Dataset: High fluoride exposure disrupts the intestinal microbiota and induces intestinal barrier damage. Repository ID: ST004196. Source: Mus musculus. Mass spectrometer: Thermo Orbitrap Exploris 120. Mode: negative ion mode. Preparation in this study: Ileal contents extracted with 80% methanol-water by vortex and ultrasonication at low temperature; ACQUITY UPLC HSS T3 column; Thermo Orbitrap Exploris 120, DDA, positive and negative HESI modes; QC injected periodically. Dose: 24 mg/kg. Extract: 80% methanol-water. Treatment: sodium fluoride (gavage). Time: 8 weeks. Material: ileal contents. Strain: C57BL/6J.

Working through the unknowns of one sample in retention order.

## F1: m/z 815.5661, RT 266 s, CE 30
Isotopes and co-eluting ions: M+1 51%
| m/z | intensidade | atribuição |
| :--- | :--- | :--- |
| 407.2785 | 1.00 | C24H39O5- |
| 408.2824 | 0.05 |  |
| 487.2358 | 0.02 |  |
-> Tentative composition C48H79O10-.

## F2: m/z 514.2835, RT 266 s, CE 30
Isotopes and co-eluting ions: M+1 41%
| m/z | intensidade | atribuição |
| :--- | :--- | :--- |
| 89.0244 | 0.01 | C3H5O3- |
| 243.7915 | 0.01 |  |
| 514.2827 | 1.00 | C26H44NO7S- (precursor) |
-> Tentative composition C26H44NO7S-. This scan alone may not settle the call.
Candidates for C26H45NO7S [M-H]-, with the chance of each: CC(CCC(=O)NCCS(=O)(=O)O)C1CCC2C3(O)CCC4CC(O)CCC4(C)C3CC(O)C12C, p=0.18 | CC1CC(O)CC2CC(O)C3C(CC(O)C4(C)C(C(C)CCC(=O)NCCS(=O)(=O)O)CCC34)C12, p=0.03 | something else, p=0.79

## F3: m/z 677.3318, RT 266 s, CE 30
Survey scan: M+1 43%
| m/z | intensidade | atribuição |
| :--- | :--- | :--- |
| 269.0448 | 1.00 | C15H9O5- |
| 270.0484 | 0.04 |  |
-> Tentative composition C39H49O10-.

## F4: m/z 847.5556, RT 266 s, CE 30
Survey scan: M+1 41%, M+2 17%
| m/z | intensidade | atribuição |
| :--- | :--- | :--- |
| 423.2735 | 1.00 | C24H39O6- |
| 424.2773 | 0.07 |  |
-> Tentative composition C48H79O12-. Likely class: Steroids and steroid derivatives.

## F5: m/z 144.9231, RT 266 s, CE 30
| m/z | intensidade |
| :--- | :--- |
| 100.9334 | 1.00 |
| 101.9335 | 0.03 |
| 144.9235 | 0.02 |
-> Likely inorganic or metal-containing ion. This scan alone may not settle the call.

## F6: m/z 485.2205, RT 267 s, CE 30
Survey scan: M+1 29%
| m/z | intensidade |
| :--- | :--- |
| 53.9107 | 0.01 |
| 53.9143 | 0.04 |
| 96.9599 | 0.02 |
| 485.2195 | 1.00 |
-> Tentative composition C24H37O8S-.

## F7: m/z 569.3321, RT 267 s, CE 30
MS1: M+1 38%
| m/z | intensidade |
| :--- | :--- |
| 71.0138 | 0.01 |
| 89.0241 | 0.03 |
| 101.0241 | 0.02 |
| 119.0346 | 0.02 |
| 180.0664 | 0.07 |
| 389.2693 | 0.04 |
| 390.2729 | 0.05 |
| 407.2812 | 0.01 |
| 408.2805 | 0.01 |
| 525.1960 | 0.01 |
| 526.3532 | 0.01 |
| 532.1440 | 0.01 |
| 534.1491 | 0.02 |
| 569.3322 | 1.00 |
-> C33H46NO7-; most likely C33H47NO7 as [M-H]-. No structure assigned. Likely class: Steroids and steroid derivatives. What was isolated is the M+1 isotope of that ion.

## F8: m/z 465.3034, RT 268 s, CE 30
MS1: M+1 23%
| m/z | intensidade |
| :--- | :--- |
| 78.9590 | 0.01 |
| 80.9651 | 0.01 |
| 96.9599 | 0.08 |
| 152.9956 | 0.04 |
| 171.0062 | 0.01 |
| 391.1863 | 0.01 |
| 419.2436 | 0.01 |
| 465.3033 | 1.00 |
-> Tentative composition C26H42NO6-. What was isolated is the M+1 isotope of that ion.
